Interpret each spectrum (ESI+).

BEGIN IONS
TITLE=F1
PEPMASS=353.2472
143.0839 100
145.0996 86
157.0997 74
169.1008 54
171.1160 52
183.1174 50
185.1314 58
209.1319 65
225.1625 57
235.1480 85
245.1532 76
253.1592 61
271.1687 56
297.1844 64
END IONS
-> The ion is C24H33O2+. Class: Steroids and steroid derivatives. Possibly formed in the source. Confidence 1.00. tR 4.9 min.
Assigned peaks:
m/z 297.1844 C20H25O2+ (C4H8 lost)
m/z 271.1687 C18H23O2+ (C6H10 lost)
m/z 253.1592 C18H21O+
m/z 245.1532 C16H21O2+
m/z 235.1480 C18H19+
m/z 225.1625 C17H21+
m/z 209.1319 C16H17+
m/z 185.1314 C14H17+
m/z 171.1160 C13H15+
m/z 169.1008 C13H13+
m/z 157.0997 C12H13+
m/z 145.0996 C11H13+

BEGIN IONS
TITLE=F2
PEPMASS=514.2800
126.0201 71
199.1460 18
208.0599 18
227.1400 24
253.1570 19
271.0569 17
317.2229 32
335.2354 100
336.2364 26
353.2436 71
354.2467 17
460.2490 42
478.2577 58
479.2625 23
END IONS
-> Tentatively 7-oxo-taurodeoxycholate, CC(CCC(=O)NCCS(=O)(=O)O)C1CCC2C3C(=O)CC4CC(O)CCC4(C)C3CC(O)C12C (C26H43NO7S, [M+H]+). tR 4.1 min.

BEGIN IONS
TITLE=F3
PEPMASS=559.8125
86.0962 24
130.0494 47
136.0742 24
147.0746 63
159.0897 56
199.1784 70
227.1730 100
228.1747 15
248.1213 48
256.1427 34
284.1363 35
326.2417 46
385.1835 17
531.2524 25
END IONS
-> Low-mass fragments fit 130.0494 C5H8NO3+, 86.0962 C5H12N+. Commonly read as 86.0962 (leucine or isoleucine immonium), though other structures fit. tR 4.1 min.

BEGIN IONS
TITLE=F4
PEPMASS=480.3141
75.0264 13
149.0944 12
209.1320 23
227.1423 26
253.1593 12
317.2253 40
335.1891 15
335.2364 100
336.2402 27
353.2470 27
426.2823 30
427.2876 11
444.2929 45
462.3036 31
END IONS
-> [M+H]+ of C27H45NO4S, probably CSCCNC(=O)CCC(C)C1CCC2C3C(=O)CC4CC(O)CCC4(C)C3CC(O)C12C. Class: Steroids and steroid derivatives. Confidence 0.74. tR 5.1 min.
Possible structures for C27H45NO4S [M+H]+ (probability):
CSCCNC(=O)CCC(C)C1CCC2C3C(=O)CC4CC(O)CCC4(C)C3CC(O)C12C: 74%
not listed: 26%
Assigned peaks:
m/z 462.3036 C27H44NO3S+ (H2O lost)
m/z 444.2929 C27H42NO2S+ (2 H2O lost)
m/z 426.2823 C27H40NOS+ (3 H2O lost)
m/z 353.2470 C24H33O2+
m/z 335.2364 C24H31O+
m/z 335.1891 C19H29NO2S+•
m/z 317.2253 C24H29+
m/z 253.1593 C18H21O+
m/z 227.1423 C16H19O+
m/z 209.1320 C16H17+
m/z 75.0264 C3H7S+

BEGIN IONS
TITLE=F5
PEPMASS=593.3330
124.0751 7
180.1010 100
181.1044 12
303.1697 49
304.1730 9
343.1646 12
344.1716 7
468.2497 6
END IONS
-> Tentatively Urobilinogen, CCC1=C(C)C(Cc2[nH]c(Cc3[nH]c(CC4NC(=O)C(C)=C4CC)c(C)c3CCC(=O)O)c(CCC(=O)O)c2C)NC1=O (C33H44N4O6, [M+H]+). Confidence 0.65. tR 5.4 min.
Possible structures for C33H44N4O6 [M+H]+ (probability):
Urobilinogen, CCC1=C(C)C(Cc2[nH]c(Cc3[nH]c(CC4NC(=O)C(C)=C4CC)c(C)c3CCC(=O)O)c(CCC(=O)O)c2C)NC1=O: 65%
CCC1=C(C)C(Cc2[nH]c(Cc3[nH]c(CC4NC(=O)C(CC)=C4C)c(C)c3CCC(=O)O)c(CCC(=O)O)c2C)NC1=O: 6%
not listed: 29%
Assigned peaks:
m/z 343.1646 C19H23N2O4+
m/z 303.1697 C17H23N2O3+
m/z 180.1010 C10H14NO2+
m/z 124.0751 C7H10NO+

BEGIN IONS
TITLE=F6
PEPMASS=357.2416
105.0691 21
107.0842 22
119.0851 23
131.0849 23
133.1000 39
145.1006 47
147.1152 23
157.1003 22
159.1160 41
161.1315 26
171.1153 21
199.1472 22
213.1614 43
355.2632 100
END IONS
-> The ion is C23H33O3+. Class: Steroids and steroid derivatives. Confidence 0.97. tR 4.5 min.
Assigned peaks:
m/z 199.1472 C15H19+
m/z 171.1153 C13H15+
m/z 161.1315 C12H17+
m/z 159.1160 C12H15+
m/z 157.1003 C12H13+
m/z 147.1152 C11H15+
m/z 145.1006 C11H13+
m/z 133.1000 C10H13+
m/z 131.0849 C10H11+
m/z 119.0851 C9H11+
m/z 107.0842 C8H11+
m/z 105.0691 C8H9+

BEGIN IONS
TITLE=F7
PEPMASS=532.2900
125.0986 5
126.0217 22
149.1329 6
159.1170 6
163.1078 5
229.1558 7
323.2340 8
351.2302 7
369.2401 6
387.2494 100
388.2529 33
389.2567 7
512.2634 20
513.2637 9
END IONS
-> Tentative composition C26H46NO8S+. This ion alone may not settle the call. Confidence 0.54. tR 4.2 min.
Assigned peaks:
m/z 387.2494 C24H35O4+
m/z 369.2401 C24H33O3+
m/z 351.2302 C24H31O2+
m/z 323.2340 C23H31O+
m/z 159.1170 C12H15+
m/z 149.1329 C11H17+
m/z 126.0217 C2H8NO3S+

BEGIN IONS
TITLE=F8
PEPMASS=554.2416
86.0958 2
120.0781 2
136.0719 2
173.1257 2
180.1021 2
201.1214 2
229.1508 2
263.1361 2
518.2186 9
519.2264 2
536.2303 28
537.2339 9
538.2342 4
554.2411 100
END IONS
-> Losses from the precursor: H2O to 536.2303, 2 H2O to 518.2186. Low-mass fragments fit 86.0958 C5H12N+. tR 4.0 min.

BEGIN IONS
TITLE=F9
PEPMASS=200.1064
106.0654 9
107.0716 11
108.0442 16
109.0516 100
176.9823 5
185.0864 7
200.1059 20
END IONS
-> [M+H]+ of C13H13NO; a weak lead is 3-(4-methylanilino)phenol, Cc1ccc(Nc2cccc(O)c2)cc1 or something close to it. Class: Benzene and substituted derivatives. Confidence 0.51. tR 5.1 min.
Assigned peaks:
m/z 200.1059 precursor
m/z 109.0516 C6H7NO+•
m/z 108.0442 C6H6NO+ (C7H8 lost)
m/z 107.0716 C7H9N+•
m/z 106.0654 C7H8N+ (C6H6O lost)

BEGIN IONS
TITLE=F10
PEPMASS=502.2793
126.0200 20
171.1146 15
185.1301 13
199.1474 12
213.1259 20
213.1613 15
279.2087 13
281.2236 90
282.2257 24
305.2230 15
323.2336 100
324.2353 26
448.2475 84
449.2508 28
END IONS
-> Tentative composition C25H44NO7S+. A better scan would help confirm this. tR 4.0 min.

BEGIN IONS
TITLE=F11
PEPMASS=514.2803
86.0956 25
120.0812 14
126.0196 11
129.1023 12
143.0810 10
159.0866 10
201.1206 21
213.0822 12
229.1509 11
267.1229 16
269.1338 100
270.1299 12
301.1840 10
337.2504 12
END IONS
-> Likely formula C26H43NO7S ([M+H]+, ion C26H44NO7S+). A better scan would help confirm this. Confidence 0.73. tR 3.6 min.
Possible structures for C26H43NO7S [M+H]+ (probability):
7-oxo-taurodeoxycholate, CC(CCC(=O)NCCS(=O)(=O)O)C1CCC2C3C(=O)CC4CC(O)CCC4(C)C3CC(O)C12C: 49%
not listed: 51%
Assigned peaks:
m/z 337.2504 C24H33O+
m/z 270.1299 C17H20NS+
m/z 269.1338 C18H21S+
m/z 267.1229 C14H19O5+
m/z 120.0812 C8H10N+
m/z 86.0956 C5H12N+

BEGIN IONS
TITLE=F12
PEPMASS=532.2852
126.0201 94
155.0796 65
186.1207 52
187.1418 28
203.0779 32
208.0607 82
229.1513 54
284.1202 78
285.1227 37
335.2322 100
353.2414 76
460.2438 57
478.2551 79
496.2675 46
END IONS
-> No annotation. tR 3.7 min.

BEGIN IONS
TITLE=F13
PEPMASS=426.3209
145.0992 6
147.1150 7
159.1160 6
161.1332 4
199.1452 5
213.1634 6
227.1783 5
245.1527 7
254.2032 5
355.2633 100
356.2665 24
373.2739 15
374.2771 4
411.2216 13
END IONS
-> Likely cholic acid, CC(CCC(=O)O)C1CCC2C3C(O)CC4CC(O)CCC4(C)C3CC(O)C12C or a close isomer (C24H40O5, [M+NH4]+). Class: Steroids and steroid derivatives. A better scan would help confirm this. Confidence 0.87. tR 5.2 min.
Possible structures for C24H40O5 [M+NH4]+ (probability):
cholic acid, CC(CCC(=O)O)C1CCC2C3C(O)CC4CC(O)CCC4(C)C3CC(O)C12C: 33%
Muricholic acid, CC(CCC(=O)O)C1CCC2C3C(O)C(O)C4CC(O)CCC4(C)C3CCC12C: 14%
1,3,12-Trihydroxycholan-24-oic acid, CC(CCC(=O)O)C1CCC2C3CCC4CC(O)CC(O)C4(C)C3CC(O)C12C: 4%
avicholic acid, CC(CCC(=O)O)C1C(O)CC2C3C(O)CC4CC(O)CCC4(C)C3CCC21C: 4%
6a,12a-Dihydroxylithocholic acid, CC(CCC(=O)O)C1CCC2C3CC(O)C4CC(O)CCC4(C)C3CC(O)C12C: 3%
not listed: 42%
Assigned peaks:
m/z 373.2739 C24H37O3+ (2 H2O + NH3 lost)
m/z 355.2633 C24H35O2+ (H9NO3 lost)
m/z 227.1783 C17H23+
m/z 213.1634 C16H21+
m/z 159.1160 C12H15+

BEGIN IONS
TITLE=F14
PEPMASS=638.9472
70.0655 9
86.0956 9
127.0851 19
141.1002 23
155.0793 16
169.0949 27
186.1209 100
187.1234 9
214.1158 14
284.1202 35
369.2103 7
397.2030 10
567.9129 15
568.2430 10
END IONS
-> Low-mass fragments fit 86.0956 C5H12N+, 70.0655 C4H8N+. tR 3.8 min.

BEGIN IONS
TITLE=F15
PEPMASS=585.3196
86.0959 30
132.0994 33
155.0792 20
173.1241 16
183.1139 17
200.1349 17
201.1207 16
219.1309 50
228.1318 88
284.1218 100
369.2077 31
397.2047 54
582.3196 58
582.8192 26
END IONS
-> Tentative composition C26H45N6O9+. Confidence 0.69. tR 4.0 min.
Assigned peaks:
m/z 369.2077 C12H29N6O7+
m/z 228.1318 C8H16N6O2+•
m/z 155.0792 C5H9N5O+•
m/z 86.0959 C5H12N+

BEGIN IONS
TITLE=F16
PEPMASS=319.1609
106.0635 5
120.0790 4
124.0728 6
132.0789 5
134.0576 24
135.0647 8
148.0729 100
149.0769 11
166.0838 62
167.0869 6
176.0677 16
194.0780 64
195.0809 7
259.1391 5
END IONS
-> Ranked ion formulas (unconfirmed): C12H23N4O6+ (72% of fragment height). tR 3.8 min.

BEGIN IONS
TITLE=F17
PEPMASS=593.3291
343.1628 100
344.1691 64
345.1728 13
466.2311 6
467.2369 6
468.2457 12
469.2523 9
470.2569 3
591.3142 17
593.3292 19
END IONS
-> Likely formula C33H44N4O6 ([M+H]+, ion C33H45N4O6+). Class: Tetrapyrroles and derivatives. Confidence 0.88. tR 4.1 min.
Possible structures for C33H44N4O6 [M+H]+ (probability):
CCC1=C(C)C(=O)NC1CC1=NC(=Cc2[nH]c(CC3NC(=O)C(CC)C3C)c(C)c2CCC(=O)O)C(CCC(=O)O)=C1C (in silico): 12%
CCC=C(C)C(Cc1[nH]c(C=C2N=C(CC3NC(=O)C(C)=C3CC)C(C)=C2CCC(=O)O)c(CCC(=O)O)c1C)NC=O: 4%
not listed: 84%
Assigned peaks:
m/z 593.3292 precursor
m/z 468.2457 C26H34N3O5+
m/z 466.2311 C26H32N3O5+
m/z 344.1691 C14H24N4O6+•
m/z 343.1628 C19H23N2O4+

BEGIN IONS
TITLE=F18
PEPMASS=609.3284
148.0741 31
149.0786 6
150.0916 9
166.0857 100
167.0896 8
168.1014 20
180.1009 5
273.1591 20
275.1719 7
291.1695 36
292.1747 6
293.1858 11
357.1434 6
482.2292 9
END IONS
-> Likely formula C33H44N4O7 ([M+H]+, ion C33H45N4O7+). Confidence 0.76. tR 4.7 min.
Possible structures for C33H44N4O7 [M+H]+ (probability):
CCC1=C(C)C(Cc2[nH]c(Cc3[nH]c(CC4NC(=O)C(C)=C4CCO)c(C)c3CCC(=O)O)c(CCC(=O)O)c2C)NC1=O: 6%
CCC1C(=O)NC(Cc2[nH]c(Cc3[nH]c(C=C4NC(=O)C(C)C4CC)c(C)c3CCC(=O)O)c(CCC(=O)O)c2C)C1=CO: 5%
CCC1=C(C)C(O)(Cc2[nH]c(Cc3[nH]c(C=C4NC(=O)C(C)C4CC)c(C)c3CCC(=O)O)c(CCC(=O)O)c2C)NC1=O: 4%
not listed: 85%
Assigned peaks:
m/z 357.1434 C19H21N2O5+
m/z 293.1858 C16H25N2O3+
m/z 291.1695 C16H23N2O3+
m/z 273.1591 C16H21N2O2+
m/z 180.1009 C10H14NO2+
m/z 168.1014 C9H14NO2+
m/z 166.0857 C9H12NO2+
m/z 150.0916 C9H12NO+

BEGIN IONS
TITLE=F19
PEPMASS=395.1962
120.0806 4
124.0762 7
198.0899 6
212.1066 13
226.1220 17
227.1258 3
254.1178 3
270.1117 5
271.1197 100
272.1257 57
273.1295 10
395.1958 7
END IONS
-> Tentative composition C23H27N2O4+. Confidence 0.81. tR 4.6 min.
Assigned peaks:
m/z 395.1958 precursor
m/z 272.1257 C16H18NO3+
m/z 271.1197 C16H17NO3+•
m/z 270.1117 C16H16NO3+
m/z 226.1220 C15H16NO+
m/z 212.1066 C14H14NO+
m/z 198.0899 C13H12NO+
m/z 124.0762 C7H10NO+
m/z 120.0806 C8H10N+

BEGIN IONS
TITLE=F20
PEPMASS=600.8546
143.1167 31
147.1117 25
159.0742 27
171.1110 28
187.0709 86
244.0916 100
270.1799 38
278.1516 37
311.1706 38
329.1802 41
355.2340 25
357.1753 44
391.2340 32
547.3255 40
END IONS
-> Low-mass fragments fit 147.1117 C6H15N2O2+. tR 4.4 min.

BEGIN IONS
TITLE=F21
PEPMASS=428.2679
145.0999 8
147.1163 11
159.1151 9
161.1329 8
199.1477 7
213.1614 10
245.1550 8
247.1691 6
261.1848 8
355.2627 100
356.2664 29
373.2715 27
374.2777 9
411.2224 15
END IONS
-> Low-mass fragments fit 161.1329 C12H17+, 147.1163 C11H15+, 145.0999 C11H13+. tR 5.2 min.

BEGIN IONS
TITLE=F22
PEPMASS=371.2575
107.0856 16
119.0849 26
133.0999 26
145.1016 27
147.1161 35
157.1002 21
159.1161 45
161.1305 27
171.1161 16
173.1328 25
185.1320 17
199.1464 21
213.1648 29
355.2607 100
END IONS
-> The ion is C24H35O3+. Class: Steroids and steroid derivatives. Confidence 1.00. tR 4.6 min.
Assigned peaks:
m/z 199.1464 C15H19+
m/z 185.1320 C14H17+
m/z 173.1328 C13H17+
m/z 171.1161 C13H15+
m/z 159.1161 C12H15+
m/z 157.1002 C12H13+
m/z 147.1161 C11H15+
m/z 145.1016 C11H13+
m/z 133.0999 C10H13+
m/z 119.0849 C9H11+
m/z 107.0856 C8H11+

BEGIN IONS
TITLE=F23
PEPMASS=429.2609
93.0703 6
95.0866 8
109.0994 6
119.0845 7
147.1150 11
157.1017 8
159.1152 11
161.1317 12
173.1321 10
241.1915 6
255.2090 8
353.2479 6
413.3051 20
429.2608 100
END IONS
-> Likely formula C24H38O5 ([M+Na]+, ion C24H38NaO5+). Class: Steroids and steroid derivatives. Confidence 0.86. tR 4.9 min.
Possible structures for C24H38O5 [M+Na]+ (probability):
3alpha,6beta,7beta-Trihydroxy-5beta-chol-22-en-24-oic Acid, CC(C=CC(=O)O)C1CCC2C3C(O)C(O)C4CC(O)CCC4(C)C3CCC12C: 7%
3-Dehydrocholic acid, CC(CCC(=O)O)C1CCC2C3C(O)CC4CC(=O)CCC4(C)C3CC(O)C12C: 6%
not listed: 87%
Assigned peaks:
m/z 429.2608 precursor
m/z 353.2479 C24H33O2+ (H5NaO3 lost)
m/z 255.2090 C19H27+
m/z 173.1321 C13H17+
m/z 161.1317 C12H17+
m/z 159.1152 C12H15+
m/z 119.0845 C9H11+
m/z 93.0703 C7H9+

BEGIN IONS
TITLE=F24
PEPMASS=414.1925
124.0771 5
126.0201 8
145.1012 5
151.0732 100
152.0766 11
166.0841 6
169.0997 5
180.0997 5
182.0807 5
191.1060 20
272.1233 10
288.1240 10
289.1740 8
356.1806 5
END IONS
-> Tentative composition C20H32NO6S+. A better scan would help confirm this. Some main peaks are unassigned, so the spectrum may be mixed. tR 4.2 min.

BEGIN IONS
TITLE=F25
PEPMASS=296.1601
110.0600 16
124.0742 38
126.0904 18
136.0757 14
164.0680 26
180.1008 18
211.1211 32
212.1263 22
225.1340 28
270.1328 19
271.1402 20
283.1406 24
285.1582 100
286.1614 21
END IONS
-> Low-mass fragments fit 136.0757 C8H10NO+, 110.0600 C6H8NO+. tR 4.1 min.

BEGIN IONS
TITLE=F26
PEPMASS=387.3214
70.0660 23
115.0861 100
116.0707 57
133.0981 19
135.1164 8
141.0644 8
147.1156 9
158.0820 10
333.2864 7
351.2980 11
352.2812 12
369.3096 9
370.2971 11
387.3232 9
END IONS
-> [M+H]+ of C21H42N2O4; a weak lead is 3-hydroxyhexadecanoyl ornithine, CCCCCCCCCCCCCC(O)CC(=O)NC(CCCN)C(=O)O or something close to it. Class: Carboxylic acids and derivatives. Confidence 0.56. tR 5.7 min.
Possible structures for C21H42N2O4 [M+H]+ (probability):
3-hydroxyhexadecanoyl ornithine, CCCCCCCCCCCCCC(O)CC(=O)NC(CCCN)C(=O)O: 27%
not listed: 73%
Assigned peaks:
m/z 387.3232 precursor
m/z 369.3096 C21H41N2O3+ (H2O lost)
m/z 352.2812 C21H38NO3+ (H2O + NH3 lost)
m/z 351.2980 C21H39N2O2+ (2 H2O lost)
m/z 147.1156 C11H15+
m/z 141.0644 C6H9N2O2+
m/z 135.1164 C10H15+
m/z 116.0707 C5H10NO2+
m/z 115.0861 C5H11N2O+

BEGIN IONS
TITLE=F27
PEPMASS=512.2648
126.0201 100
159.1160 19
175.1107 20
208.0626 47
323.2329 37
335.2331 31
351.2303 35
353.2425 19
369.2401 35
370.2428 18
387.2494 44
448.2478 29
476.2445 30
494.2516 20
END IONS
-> Likely formula C26H41NO7S ([M+H]+, ion C26H42NO7S+). Class: Steroids and steroid derivatives. Confidence 0.79. tR 4.2 min.
Assigned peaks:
m/z 476.2445 C26H38NO5S+ (2 H2O lost)
m/z 448.2478 C25H38NO4S+ (CH2O2 + H2O lost)
m/z 387.2494 C24H35O4+
m/z 369.2401 C24H33O3+
m/z 351.2303 C24H31O2+
m/z 208.0626 C7H14NO4S+
m/z 175.1107 C12H15O+
m/z 159.1160 C12H15+

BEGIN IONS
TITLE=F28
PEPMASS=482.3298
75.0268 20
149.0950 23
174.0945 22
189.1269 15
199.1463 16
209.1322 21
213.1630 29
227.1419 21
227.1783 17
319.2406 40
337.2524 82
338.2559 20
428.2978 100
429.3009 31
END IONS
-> Tentatively CSCCNC(=O)CCC(C)C1CCC2C3C(O)CC4CC(O)CCC4(C)C3CC(O)C12C (C27H47NO4S, [M+H]+). Class: Steroids and steroid derivatives. Confidence 0.53. tR 5.4 min.
Possible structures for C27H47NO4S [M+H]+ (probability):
CSCCNC(=O)CCC(C)C1CCC2C3C(O)CC4CC(O)CCC4(C)C3CC(O)C12C: 53%
CSCCNC(=O)CCC(C)C1CCC2C3C(O)C(O)C4CC(O)CCC4(C)C3CCC12C: 9%
not listed: 38%
Assigned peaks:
m/z 428.2978 C27H42NOS+ (3 H2O lost)
m/z 337.2524 C24H33O+
m/z 319.2406 C24H31+
m/z 227.1783 C17H23+
m/z 227.1419 C16H19O+
m/z 213.1630 C16H21+
m/z 209.1322 C16H17+
m/z 199.1463 C15H19+
m/z 189.1269 C13H17O+
m/z 174.0945 C8H16NOS+
m/z 149.0950 C10H13O+
m/z 75.0268 C3H7S+

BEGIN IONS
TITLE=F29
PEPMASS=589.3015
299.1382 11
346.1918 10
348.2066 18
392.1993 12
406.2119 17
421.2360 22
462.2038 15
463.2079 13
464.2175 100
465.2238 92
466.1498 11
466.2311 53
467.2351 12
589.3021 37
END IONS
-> Likely formula C33H40N4O6 ([M+H]+, ion C33H41N4O6+). Confidence 0.86. tR 4.6 min.
Possible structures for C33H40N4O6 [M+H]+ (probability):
CC=C1C(=CC2=NC(=Cc3[nH]c(CC4NC(=O)C(CC)=C4C)c(C)c3CCC(=O)O)C(CCC(=O)O)=C2C)NC(=O)C1C (in silico): 13%
not listed: 87%
Assigned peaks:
m/z 589.3021 precursor
m/z 466.2311 C26H32N3O5+
m/z 465.2238 C28H33O6+
m/z 463.2079 C28H31O6+
m/z 462.2038 C31H28NO3+
m/z 406.2119 C24H28N3O3+
m/z 392.1993 C28H26NO+
m/z 348.2066 C22H26N3O+
m/z 299.1382 C17H19N2O3+

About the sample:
Organism: Mus musculus
MS platform: impact
This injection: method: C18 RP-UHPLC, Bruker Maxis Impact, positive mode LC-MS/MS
